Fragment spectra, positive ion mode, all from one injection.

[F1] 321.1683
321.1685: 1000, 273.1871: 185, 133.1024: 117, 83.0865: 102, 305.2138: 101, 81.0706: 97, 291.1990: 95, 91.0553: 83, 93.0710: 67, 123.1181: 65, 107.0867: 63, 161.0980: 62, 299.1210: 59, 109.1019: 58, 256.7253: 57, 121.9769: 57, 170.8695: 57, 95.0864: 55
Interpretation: Tentative composition C16H26NaO5+. This spectrum alone may not be enough to confirm it. RT 4.5 min.

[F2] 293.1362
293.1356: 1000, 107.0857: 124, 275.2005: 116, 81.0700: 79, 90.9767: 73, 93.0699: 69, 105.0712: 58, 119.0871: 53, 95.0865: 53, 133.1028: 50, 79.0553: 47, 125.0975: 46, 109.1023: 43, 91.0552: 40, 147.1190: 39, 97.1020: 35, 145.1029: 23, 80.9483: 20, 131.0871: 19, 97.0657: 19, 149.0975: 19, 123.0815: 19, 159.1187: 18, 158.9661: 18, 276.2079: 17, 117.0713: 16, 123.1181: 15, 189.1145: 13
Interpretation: The ion is C14H22NaO5+. This ion alone may not settle the call. RT 4.5 min.

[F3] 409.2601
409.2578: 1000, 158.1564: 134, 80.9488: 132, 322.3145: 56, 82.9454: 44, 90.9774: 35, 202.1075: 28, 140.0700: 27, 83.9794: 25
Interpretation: Tentative composition C23H37O6+. A better scan would help confirm this. RT 4.5 min.

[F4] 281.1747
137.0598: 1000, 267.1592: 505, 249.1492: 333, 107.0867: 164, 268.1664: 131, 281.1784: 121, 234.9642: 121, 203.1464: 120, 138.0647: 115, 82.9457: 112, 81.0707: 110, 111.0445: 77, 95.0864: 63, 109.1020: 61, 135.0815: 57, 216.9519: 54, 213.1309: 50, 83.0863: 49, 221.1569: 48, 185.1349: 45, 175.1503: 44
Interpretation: Tentative composition C16H25O4+. This ion alone may not settle the call. RT 4.5 min.
Peak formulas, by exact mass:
  268.1664 C15H24O4+•
  267.1592 C15H23O4+ (loss of CH2)
  249.1492 C15H21O3+ (loss of CH4O)
  137.0598 C8H9O2+
  111.0445 C6H7O2+
  109.1020 C8H13+
  95.0864 C7H11+
  83.0863 C6H11+
  81.0707 C6H9+

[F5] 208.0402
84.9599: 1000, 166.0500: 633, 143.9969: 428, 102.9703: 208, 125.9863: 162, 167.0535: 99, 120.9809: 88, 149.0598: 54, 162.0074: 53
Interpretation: Probably not a sample metabolite as such: calcium adduct ion, CaC7H10N3O2+. RT 4.6 min.

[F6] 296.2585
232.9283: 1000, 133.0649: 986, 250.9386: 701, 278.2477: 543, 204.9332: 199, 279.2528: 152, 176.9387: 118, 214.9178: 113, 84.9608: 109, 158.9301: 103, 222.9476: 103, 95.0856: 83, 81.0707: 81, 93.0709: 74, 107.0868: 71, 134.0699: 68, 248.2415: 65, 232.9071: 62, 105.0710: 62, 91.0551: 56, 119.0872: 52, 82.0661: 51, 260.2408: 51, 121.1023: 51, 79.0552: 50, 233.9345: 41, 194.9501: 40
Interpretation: The ion is C18H34NO2+. A better scan would help confirm this. Much of the strong signal is not assigned to this ion. RT 4.6 min.

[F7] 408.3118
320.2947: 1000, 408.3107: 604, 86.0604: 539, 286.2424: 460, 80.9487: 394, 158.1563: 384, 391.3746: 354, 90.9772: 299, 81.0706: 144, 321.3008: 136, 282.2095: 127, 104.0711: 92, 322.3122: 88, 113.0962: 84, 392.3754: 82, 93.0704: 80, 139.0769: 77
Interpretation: Tentative composition C24H42NO4+. A better scan would help confirm this. RT 4.6 min.

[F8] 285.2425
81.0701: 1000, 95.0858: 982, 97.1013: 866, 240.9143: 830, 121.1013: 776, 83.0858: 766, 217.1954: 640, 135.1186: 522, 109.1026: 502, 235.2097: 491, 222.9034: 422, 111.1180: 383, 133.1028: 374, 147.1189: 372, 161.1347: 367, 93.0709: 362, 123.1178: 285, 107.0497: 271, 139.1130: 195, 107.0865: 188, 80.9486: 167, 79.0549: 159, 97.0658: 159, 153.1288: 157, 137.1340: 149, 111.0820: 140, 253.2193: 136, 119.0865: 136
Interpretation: Low-mass fragments fit 97.1013 C7H13+, 95.0858 C7H11+, 83.0858 C6H11+, 81.0701 C6H9+, 79.0549 C6H7+. Candidate ion formulas, none certain: C17H33O3+ (42% of fragment height). RT 4.6 min.

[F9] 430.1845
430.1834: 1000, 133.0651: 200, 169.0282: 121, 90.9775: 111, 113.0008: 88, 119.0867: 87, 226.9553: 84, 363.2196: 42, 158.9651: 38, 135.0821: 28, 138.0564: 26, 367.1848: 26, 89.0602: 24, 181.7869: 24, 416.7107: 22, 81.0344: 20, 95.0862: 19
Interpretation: Tentative composition C21H29NNaO7+. This ion alone may not settle the call. RT 4.7 min.

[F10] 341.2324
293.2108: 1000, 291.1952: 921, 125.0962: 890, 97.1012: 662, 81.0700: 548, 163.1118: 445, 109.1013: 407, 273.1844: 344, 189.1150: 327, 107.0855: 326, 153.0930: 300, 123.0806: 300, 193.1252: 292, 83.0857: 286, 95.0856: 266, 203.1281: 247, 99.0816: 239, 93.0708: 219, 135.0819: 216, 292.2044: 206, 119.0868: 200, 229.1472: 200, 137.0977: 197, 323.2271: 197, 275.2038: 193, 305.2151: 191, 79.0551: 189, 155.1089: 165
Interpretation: C19H33O5+; most likely C19H32O5 as [M+H]+. No structure assigned. RT 4.7 min.
Peak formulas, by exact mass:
  293.2108 C18H29O3+ (loss of CH4O2)
  292.2044 C18H28O3+•
  291.1952 C18H27O3+ (loss of CH6O2)
  273.1844 C18H25O2+ (loss of CH8O3)
  203.1281 C10H19O4+
  163.1118 C11H15O+
  125.0962 C8H13O+
  123.0806 C8H11O+
  109.1013 C8H13+
  107.0855 C8H11+
  97.1012 C7H13+
  95.0856 C7H11+
  93.0708 C7H9+
  83.0857 C6H11+
  81.0700 C6H9+
  79.0551 C6H7+

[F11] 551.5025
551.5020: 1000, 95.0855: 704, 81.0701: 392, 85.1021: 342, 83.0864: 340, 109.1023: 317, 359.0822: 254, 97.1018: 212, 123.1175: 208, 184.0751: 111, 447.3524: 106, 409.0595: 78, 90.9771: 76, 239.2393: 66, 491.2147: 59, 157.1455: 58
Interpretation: Tentative composition C35H67O4+. Likely class: Glycerolipids. A better scan would help confirm this. RT 4.7 min.
Peak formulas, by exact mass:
  551.5020 C35H67O4+ precursor
  123.1175 C9H15+
  97.1018 C7H13+
  95.0855 C7H11+
  85.1021 C6H13+
  83.0864 C6H11+
  81.0701 C6H9+

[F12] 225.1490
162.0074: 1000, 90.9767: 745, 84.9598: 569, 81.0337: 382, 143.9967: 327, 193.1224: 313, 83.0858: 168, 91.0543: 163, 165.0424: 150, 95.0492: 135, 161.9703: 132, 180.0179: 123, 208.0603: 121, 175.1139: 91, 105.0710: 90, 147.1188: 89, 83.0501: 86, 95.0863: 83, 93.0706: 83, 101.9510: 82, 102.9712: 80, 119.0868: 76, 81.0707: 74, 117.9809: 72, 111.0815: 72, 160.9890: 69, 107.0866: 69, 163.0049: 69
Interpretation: C13H21O3+; most likely C13H20O3 as [M+H]+. No structure assigned. Much of the strong signal is not assigned to this ion. RT 4.7 min.

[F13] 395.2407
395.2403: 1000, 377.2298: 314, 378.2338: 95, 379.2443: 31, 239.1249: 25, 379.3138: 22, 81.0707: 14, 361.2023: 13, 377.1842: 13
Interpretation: Tentative composition C20H36NaO6+. RT 4.9 min.
Ranked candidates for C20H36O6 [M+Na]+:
  13,14-Dihydro-19R-hydroxy-PGE1, CC(O)CCCC(O)CCC1C(O)CC(=O)C1CCCCCCC(=O)O, p=6%
  TXB1, CCCCCC(O)C=CC1OC(O)CC(O)C1CCCCCCC(=O)O, p=4%
  other, p=90%
Peak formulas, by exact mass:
  395.2403 C20H36NaO6+ precursor
  377.2298 C20H34NaO5+ (loss of H2O)
  239.1249 C11H20NaO4+
  81.0707 C6H9+

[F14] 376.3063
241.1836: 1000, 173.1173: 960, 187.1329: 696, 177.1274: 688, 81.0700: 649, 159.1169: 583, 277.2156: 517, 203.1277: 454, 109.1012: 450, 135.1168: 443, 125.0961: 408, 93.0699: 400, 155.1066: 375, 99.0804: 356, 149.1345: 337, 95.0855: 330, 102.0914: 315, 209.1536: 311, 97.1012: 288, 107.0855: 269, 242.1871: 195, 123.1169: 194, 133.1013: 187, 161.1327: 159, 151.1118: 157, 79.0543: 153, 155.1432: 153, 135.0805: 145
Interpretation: The ion is C20H42NO5+. Likely class: Fatty Acyls. RT 5.0 min.
Peak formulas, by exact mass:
  277.2156 C18H29O2+ (loss of C2H13NO3)
  203.1277 C10H19O4+
  187.1329 C10H19O3+
  177.1274 C12H17O+
  173.1173 C9H17O3+
  161.1327 C12H17+
  159.1169 C12H15+
  155.1432 C10H19O+
  155.1066 C9H15O2+
  151.1118 C10H15O+
  135.1168 C10H15+
  135.0805 C9H11O+
  133.1013 C10H13+
  125.0961 C8H13O+
  123.1169 C9H15+
  109.1012 C8H13+
  107.0855 C8H11+
  99.0804 C6H11O+
  97.1012 C7H13+
  95.0855 C7H11+
  93.0699 C7H9+
  81.0700 C6H9+
  79.0543 C6H7+

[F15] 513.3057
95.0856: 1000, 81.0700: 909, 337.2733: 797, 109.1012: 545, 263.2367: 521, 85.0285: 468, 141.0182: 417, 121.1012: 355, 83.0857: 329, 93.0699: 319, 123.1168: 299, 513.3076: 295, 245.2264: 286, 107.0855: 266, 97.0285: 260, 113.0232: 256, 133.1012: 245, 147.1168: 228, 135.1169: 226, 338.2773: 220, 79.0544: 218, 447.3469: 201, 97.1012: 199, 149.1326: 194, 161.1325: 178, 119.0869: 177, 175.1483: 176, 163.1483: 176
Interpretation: [M+H-H2O]+ of C27H46O10; a weak lead is CCCCCCCCC=CCCCCCCCC(=O)OCC(O)COC(=O)CC(O)(CC(=O)O)C(=O)O or something close to it. Likely class: Fatty Acyls. RT 5.2 min.
Peak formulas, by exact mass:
  513.3076 C27H45O9+ precursor
  337.2733 C21H37O3+
  263.2367 C18H31O+
  245.2264 C18H29+
  175.1483 C13H19+
  163.1483 C12H19+
  161.1325 C12H17+
  149.1326 C11H17+
  147.1168 C11H15+
  141.0182 C6H5O4+
  135.1169 C10H15+
  133.1012 C10H13+
  123.1168 C9H15+
  121.1012 C9H13+
  113.0232 C5H5O3+
  109.1012 C8H13+
  107.0855 C8H11+
  97.1012 C7H13+
  97.0285 C5H5O2+
  95.0856 C7H11+
  93.0699 C7H9+
  85.0285 C4H5O2+
  83.0857 C6H11+
  81.0700 C6H9+
  79.0544 C6H7+

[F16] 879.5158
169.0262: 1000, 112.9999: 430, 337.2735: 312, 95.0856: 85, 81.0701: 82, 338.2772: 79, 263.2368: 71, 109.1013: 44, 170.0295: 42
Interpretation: Low-mass fragments fit 95.0856 C7H11+, 81.0701 C6H9+. RT 5.2 min.

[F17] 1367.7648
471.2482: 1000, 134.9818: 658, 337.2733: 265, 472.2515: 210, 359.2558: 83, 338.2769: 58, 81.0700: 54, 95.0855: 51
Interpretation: Low-mass fragments fit 95.0855 C7H11+, 81.0700 C6H9+. RT 5.2 min.

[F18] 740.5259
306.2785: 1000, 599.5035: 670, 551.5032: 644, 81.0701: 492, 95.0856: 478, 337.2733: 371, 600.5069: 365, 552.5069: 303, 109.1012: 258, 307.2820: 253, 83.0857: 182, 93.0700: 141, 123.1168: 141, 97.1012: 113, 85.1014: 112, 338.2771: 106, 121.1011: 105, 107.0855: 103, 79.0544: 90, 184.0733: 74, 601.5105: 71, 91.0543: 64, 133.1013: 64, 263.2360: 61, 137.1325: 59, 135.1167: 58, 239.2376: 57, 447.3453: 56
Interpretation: Tentative composition C41H75NO8P+. A better scan would help confirm this. RT 5.2 min.
Peak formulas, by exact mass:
  599.5035 C39H67O4+
  551.5032 C35H67O4+
  447.3453 C28H47O4+
  337.2733 C21H37O3+
  306.2785 C20H36NO+
  263.2360 C18H31O+
  239.2376 C16H31O+
  184.0733 C5H15NO4P+
  137.1325 C10H17+
  135.1167 C10H15+
  133.1013 C10H13+
  123.1168 C9H15+
  121.1011 C9H13+
  109.1012 C8H13+
  107.0855 C8H11+
  97.1012 C7H13+
  95.0856 C7H11+
  93.0700 C7H9+
  91.0543 C7H7+
  85.1014 C6H13+
  83.0857 C6H11+
  81.0701 C6H9+
  79.0544 C6H7+

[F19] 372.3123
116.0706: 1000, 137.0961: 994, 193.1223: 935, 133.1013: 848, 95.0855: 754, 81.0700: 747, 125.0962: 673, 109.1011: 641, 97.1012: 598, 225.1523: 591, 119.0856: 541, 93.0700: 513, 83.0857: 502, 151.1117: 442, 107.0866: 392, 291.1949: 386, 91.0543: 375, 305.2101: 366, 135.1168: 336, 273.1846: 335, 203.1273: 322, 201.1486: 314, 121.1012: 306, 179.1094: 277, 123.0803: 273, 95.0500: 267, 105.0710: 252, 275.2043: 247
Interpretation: Tentative composition C21H42NO4+. RT 5.3 min.
Peak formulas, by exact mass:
  203.1273 C10H19O4+
  201.1486 C11H21O3+
  193.1223 C12H17O2+
  151.1117 C10H15O+
  137.0961 C9H13O+
  135.1168 C10H15+
  133.1013 C10H13+
  125.0962 C8H13O+
  123.0803 C8H11O+
  121.1012 C9H13+
  119.0856 C9H11+
  116.0706 C5H10NO2+
  109.1011 C8H13+
  97.1012 C7H13+
  95.0855 C7H11+
  95.0500 C6H7O+
  93.0700 C7H9+
  91.0543 C7H7+
  83.0857 C6H11+
  81.0700 C6H9+

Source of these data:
Species: Zea mays
Mass spectrometer: Q-Exactive
Preparation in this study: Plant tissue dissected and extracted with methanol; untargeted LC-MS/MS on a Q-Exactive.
Treatment: untreated control
Material: corn plant tissue
Extract: methanol
Dataset: Corn-Bacillus Interaction V
